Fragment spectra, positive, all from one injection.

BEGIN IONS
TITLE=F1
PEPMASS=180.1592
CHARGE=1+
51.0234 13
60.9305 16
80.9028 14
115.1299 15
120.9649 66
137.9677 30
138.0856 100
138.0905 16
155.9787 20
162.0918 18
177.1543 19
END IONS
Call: Reads as inorganic or metal-containing ion. A better scan would help confirm this. RT = 23.6 min

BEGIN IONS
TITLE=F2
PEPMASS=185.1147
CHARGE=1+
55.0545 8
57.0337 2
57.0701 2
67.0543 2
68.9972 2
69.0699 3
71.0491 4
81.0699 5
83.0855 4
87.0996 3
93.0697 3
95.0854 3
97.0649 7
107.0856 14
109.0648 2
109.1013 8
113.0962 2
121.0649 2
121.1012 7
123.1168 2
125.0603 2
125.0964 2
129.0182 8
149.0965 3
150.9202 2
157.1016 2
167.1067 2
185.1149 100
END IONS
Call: By mass alone: 125.0603 C7H9O2+, 113.0962 C7H13O+, 109.0648 C7H9O+, 57.0701 C4H9+. RT = 23.6 min

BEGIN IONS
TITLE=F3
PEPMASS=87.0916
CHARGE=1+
59.0494 6
59.0607 3 C2H7N2+ (loss of C2H4)
69.0336 2
70.0652 53 C4H8N+ (loss of NH3)
72.9372 4
87.0917 100 C4H11N2+ precursor
END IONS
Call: Likely formula C4H10N2 ([M+H]+, ion C4H11N2+). The spectrum may be mixed. RT = 23.6 min

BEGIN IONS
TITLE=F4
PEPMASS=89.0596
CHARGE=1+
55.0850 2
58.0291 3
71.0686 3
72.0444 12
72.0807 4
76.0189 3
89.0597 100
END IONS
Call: Ion formula probably C4H9O2+. This ion alone may not settle the call. RT = 23.7 min

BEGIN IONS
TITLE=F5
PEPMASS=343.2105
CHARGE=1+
57.0702 14 C4H9+
111.0076 6 C5H3O3+
139.0027 100
157.0132 89 C6H5O5+ (loss of C12H26O)
END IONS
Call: Tentatively tributyl (Z)-prop-1-ene-1,2,3-tricarboxylate, CCCCOC(=O)C=C(CC(=O)OCCCC)C(=O)OCCCC or a related isomer (C18H30O6, [M+H]+). Likely class: Carboxylic acids and derivatives. RT = 23.7 min

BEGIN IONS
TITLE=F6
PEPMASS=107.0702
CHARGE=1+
63.0443 5 C2H7O2+ (loss of C2H4O)
87.8855 3
89.0597 100 C4H9O2+ (loss of H2O)
91.0541 5
END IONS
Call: Likely Diethylene glycol, OCCOCCO (C4H10O3, [M+H]+). RT = 23.7 min.
Possible structures for C4H10O3 [M+H]+ (probability): Diethylene glycol, OCCOCCO 0.71; other 0.29

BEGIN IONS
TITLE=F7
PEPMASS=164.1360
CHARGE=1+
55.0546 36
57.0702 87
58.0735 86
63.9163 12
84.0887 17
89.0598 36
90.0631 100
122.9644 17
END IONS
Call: Unknown. RT = 23.7 min

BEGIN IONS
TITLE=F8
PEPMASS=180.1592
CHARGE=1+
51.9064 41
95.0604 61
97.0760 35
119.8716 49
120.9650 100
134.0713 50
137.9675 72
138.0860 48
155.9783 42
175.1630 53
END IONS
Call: Reads as inorganic or metal-containing ion. A better scan would help confirm this. RT = 23.7 min

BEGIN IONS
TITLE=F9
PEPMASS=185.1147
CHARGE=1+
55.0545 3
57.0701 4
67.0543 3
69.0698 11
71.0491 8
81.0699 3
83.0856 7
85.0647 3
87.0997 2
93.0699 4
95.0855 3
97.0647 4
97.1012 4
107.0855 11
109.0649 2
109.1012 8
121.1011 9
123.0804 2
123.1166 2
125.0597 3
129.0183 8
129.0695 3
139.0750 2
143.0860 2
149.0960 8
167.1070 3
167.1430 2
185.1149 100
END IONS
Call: By mass alone: 125.0597 C7H9O2+, 109.0649 C7H9O+, 57.0701 C4H9+. RT = 23.8 min

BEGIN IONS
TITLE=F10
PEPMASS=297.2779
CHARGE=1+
55.0545 31 C4H7+
57.0702 65 C4H9+
59.0606 23
67.0543 28 C5H7+
69.0700 100 C5H9+
71.0856 52 C5H11+
79.0542 13 C6H7+
81.0699 60 C6H9+
83.0855 90 C6H11+
85.1011 25 C6H13+
93.0699 42 C7H9+
95.0855 69 C7H11+
97.0648 26 C6H9O+
97.1012 81 C7H13+
107.0855 39 C8H11+ (loss of C11H26O2)
109.1012 39 C8H13+ (loss of C11H24O2)
111.0805 26 C7H11O+ (loss of C12H26O)
111.1168 38 C8H15+ (loss of C11H22O2)
121.1012 68 C9H13+ (loss of C10H24O2)
123.1168 20 C9H15+ (loss of C10H22O2)
125.0961 14 C8H13O+ (loss of C11H24O)
135.1168 65 C10H15+ (loss of C9H22O2)
139.1118 13 C9H15O+ (loss of C10H22O)
149.1325 33 C11H17+ (loss of C8H20O2)
163.1480 22 C12H19+ (loss of C7H18O2)
177.1639 11
247.2416 24 C18H31+ (loss of CH6O2)
265.2517 15 C18H33O+ (loss of CH4O)
END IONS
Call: A weak lead: FA 18:1 methyl ester, C19H36O2, [M+H]+. RT = 23.8 min

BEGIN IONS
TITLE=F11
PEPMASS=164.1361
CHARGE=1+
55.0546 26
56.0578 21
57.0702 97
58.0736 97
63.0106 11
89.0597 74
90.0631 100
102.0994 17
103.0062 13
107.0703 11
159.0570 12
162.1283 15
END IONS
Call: Not annotated. RT = 23.9 min

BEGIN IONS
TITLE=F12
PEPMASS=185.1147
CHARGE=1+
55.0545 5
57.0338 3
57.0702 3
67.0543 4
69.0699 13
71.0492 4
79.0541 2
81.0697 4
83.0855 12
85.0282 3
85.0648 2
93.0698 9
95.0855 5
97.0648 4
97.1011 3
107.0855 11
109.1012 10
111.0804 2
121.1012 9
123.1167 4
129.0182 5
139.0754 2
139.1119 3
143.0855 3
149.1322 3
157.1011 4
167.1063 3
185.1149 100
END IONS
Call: By mass alone: 111.0804 C7H11O+, 57.0702 C4H9+. Ranked ion formulas (unconfirmed): C8H18NaO3+, score 0.17. RT = 23.9 min

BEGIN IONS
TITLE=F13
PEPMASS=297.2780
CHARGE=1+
55.0546 30 C4H7+
57.0702 59 C4H9+
67.0544 31 C5H7+
69.0700 100 C5H9+
71.0856 46 C5H11+
79.0542 12 C6H7+
81.0699 60 C6H9+
83.0855 85 C6H11+
85.1012 26 C6H13+
93.0699 32 C7H9+
95.0855 67 C7H11+
97.0648 30 C6H9O+
97.1012 74 C7H13+
107.0856 39 C8H11+ (loss of C11H26O2)
109.1013 39 C8H13+ (loss of C11H24O2)
111.0805 24 C7H11O+ (loss of C12H26O)
111.1169 38 C8H15+ (loss of C11H22O2)
121.1012 61 C9H13+ (loss of C10H24O2)
123.1169 17 C9H15+ (loss of C10H22O2)
125.0962 17 C8H13O+ (loss of C11H24O)
135.1169 68 C10H15+ (loss of C9H22O2)
139.1121 13 C9H15O+ (loss of C10H22O)
149.1326 42 C11H17+ (loss of C8H20O2)
163.1483 22 C12H19+ (loss of C7H18O2)
177.1639 15
191.1794 11
247.2420 18 C18H31+ (loss of CH6O2)
265.2517 13 C18H33O+ (loss of CH4O)
END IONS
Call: A weak lead: FA 18:1 methyl ester, C19H36O2, [M+H]+. RT = 23.9 min

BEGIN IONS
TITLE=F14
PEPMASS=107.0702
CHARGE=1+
63.0442 3
89.0597 100 C4H9O2+ (loss of H2O)
91.0542 4
99.8864 4
END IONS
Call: Likely Diethylene glycol, OCCOCCO (C4H10O3, [M+H]+). Likely class: Organooxygen compounds. RT = 24.0 min.
Possible structures for C4H10O3 [M+H]+ (probability): Diethylene glycol, OCCOCCO 0.71; other 0.29

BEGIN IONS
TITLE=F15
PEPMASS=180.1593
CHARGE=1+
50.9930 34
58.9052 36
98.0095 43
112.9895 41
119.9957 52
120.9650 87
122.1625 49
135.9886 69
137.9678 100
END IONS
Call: Reads as inorganic or metal-containing ion. A better scan would help confirm this. RT = 24.0 min

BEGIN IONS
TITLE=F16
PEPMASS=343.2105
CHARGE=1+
57.0702 16 C4H9+
111.0076 6 C5H3O3+
139.0027 100
157.0132 91 C6H5O5+ (loss of C12H26O)
END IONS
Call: Tentatively tributyl (Z)-prop-1-ene-1,2,3-tricarboxylate, CCCCOC(=O)C=C(CC(=O)OCCCC)C(=O)OCCCC or a related isomer (C18H30O6, [M+H]+). Likely class: Carboxylic acids and derivatives. RT = 24.0 min

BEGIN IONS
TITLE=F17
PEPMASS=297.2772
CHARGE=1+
55.0546 32 C4H7+
57.0702 71 C4H9+
59.0607 13
67.0543 27 C5H7+
69.0700 100 C5H9+
71.0856 45 C5H11+
79.0542 13 C6H7+
81.0699 57 C6H9+
83.0855 91 C6H11+
85.1012 27 C6H13+
93.0699 33 C7H9+
95.0855 69 C7H11+
97.0649 30 C6H9O+
97.1012 79 C7H13+
107.0855 36 C8H11+ (loss of C11H26O2)
109.1012 44 C8H13+ (loss of C11H24O2)
111.0804 24 C7H11O+ (loss of C12H26O)
111.1168 34 C8H15+ (loss of C11H22O2)
121.1012 56 C9H13+ (loss of C10H24O2)
123.1169 15 C9H15+ (loss of C10H22O2)
125.0962 16 C8H13O+ (loss of C11H24O)
135.1168 59 C10H15+ (loss of C9H22O2)
149.1325 36 C11H17+ (loss of C8H20O2)
163.1480 19 C12H19+ (loss of C7H18O2)
177.1636 12
191.1794 11
247.2417 18 C18H31+ (loss of CH6O2)
265.2526 14 C18H33O+ (loss of CH4O)
END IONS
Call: A weak lead: FA 18:1 methyl ester, C19H36O2, [M+H]+. RT = 24.1 min

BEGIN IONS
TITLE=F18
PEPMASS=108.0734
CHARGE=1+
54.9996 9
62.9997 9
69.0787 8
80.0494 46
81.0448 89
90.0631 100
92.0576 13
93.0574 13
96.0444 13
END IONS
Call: Ion formula probably C4H11O3+. What was isolated is the M+1 isotope of that ion. RT = 24.1 min

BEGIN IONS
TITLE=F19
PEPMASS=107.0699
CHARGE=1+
63.0443 9 C2H7O2+ (loss of C2H4O)
79.0543 7
89.0597 100 C4H9O2+ (loss of H2O)
91.0542 10
END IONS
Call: Likely Diethylene glycol, OCCOCCO (C4H10O3, [M+H]+). Likely class: Organooxygen compounds. RT = 24.1 min.
Possible structures for C4H10O3 [M+H]+ (probability): Diethylene glycol, OCCOCCO 0.71; other 0.29

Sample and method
Source: Mus musculus
Mass spectrometer: Thermo Exactive Plus Orbitrap
Material: bone marrow-derived macrophages
Time: 9 h
Treatment: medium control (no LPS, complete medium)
Method: HILIC, positive mode
Genotype: wild type
This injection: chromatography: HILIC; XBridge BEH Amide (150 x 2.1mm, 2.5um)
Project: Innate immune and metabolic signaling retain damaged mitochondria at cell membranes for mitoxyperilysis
